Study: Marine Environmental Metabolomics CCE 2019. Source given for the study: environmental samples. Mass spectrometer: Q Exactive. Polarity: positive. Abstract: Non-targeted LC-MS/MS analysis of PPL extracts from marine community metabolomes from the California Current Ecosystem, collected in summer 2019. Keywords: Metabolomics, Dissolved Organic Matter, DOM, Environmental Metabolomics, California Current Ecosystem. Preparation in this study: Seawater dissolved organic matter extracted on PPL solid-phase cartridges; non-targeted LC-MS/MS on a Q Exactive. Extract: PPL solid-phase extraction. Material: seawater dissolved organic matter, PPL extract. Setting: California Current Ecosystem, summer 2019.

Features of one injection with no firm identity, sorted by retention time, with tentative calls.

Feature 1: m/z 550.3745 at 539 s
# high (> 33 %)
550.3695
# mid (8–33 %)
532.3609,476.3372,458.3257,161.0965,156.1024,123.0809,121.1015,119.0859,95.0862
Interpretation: By mass alone: 156.1024 C8H14NO2+, 123.0809 C8H11O+, 121.1015 C9H13+, 119.0859 C9H11+, 95.0862 C7H11+. No confident formula. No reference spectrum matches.

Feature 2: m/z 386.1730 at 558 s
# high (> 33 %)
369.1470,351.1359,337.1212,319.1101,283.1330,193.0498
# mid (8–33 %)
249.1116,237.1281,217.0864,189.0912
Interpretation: Probably not a sample metabolite as such: calcium adduct ion, CaC16H30N2O6+.

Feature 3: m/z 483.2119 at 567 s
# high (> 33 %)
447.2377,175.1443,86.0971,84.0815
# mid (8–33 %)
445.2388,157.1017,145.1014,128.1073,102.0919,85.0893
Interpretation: By mass alone: 157.1017 C12H13+, 128.1073 C7H14NO+, 102.0919 C5H12NO+, 86.0971 C5H12N+, 84.0815 C5H10N+. Commonly read as 86.0971 (leucine or isoleucine immonium), 84.0815 (lysine or pipecolate immonium), though other structures fit. No confident formula. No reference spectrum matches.

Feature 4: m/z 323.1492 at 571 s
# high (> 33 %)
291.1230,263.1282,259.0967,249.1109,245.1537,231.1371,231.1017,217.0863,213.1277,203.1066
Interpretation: Likely formula C17H22O6 ([M+H]+, ion C17H23O6+).
Annotated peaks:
  291.1230 C16H19O5+
  263.1282 C15H19O4+
  259.0967 C15H15O4+
  245.1537 C16H21O2+
  231.1017 C14H15O3+
  217.0863 C13H13O3+
  213.1277 C15H17O+
  203.1066 C13H15O2+

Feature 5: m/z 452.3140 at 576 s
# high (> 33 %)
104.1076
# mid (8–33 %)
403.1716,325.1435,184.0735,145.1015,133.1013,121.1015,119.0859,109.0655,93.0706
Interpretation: Best ion formula, uncertain: C22H47NO6P+. The call may need more than this one scan.
Annotated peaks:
  184.0735 C5H15NO4P+
  121.1015 C9H13+
  119.0859 C9H11+
  109.0655 C7H9O+
  104.1076 C5H14NO+
  93.0706 C7H9+

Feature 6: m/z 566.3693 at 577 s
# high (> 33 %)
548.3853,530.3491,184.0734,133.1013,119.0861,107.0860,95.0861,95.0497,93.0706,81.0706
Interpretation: Losses from the precursor: 2 H2O to 530.3491. Candidate ion formulas, none certain: C31H52NO8+, score 0.83. If C31H52NO8+: assigned ions: 530.3491 C31H48NO6+, 119.0861 C9H11+, 107.0860 C8H11+, 95.0861 C7H11+, 95.0497 C6H7O+, 93.0706 C7H9+, 81.0706 C6H9+. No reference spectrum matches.

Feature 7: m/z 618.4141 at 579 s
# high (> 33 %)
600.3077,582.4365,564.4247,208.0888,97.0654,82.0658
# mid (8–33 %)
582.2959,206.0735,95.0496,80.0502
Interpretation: By mass alone: 97.0654 C6H9O+, 95.0496 C6H7O+, 82.0658 C5H8N+, 80.0502 C5H6N+. No confident formula. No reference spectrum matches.

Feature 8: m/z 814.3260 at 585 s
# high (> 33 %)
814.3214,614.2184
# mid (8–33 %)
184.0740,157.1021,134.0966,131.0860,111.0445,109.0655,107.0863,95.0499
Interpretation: By mass alone: 157.1021 C12H13+, 134.0966 C9H12N+, 131.0860 C10H11+, 111.0445 C6H7O2+, 109.0655 C7H9O+, 107.0863 C8H11+, 95.0499 C6H7O+. No confident formula. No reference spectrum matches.
